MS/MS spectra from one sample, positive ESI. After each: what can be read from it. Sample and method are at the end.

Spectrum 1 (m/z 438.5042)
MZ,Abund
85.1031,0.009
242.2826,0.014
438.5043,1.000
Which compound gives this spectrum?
Ion formula probably C30H64N+. This scan alone may not settle the call. tR 10.0 min.

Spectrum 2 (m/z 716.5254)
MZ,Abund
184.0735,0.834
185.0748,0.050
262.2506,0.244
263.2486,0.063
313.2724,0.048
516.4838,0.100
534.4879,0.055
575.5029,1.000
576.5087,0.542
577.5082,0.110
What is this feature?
Composition C39H75NO8P+; not identified further. This scan alone may not settle the call. tR 10.0 min.

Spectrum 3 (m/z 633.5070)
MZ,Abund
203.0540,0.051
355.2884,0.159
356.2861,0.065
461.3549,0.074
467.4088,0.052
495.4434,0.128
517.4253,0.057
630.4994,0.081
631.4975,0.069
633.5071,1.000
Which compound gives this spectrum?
Ion formula probably C37H70NaO6+. tR 10.2 min.

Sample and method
Source given for the study: food metagenome
Instrument: maXis
Study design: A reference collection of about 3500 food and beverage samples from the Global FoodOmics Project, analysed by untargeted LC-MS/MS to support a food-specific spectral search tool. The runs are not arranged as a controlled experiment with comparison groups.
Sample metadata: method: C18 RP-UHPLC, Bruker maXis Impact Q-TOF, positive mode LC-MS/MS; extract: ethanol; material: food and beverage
Dataset: Global Foodomics dataset 3500
MassIVE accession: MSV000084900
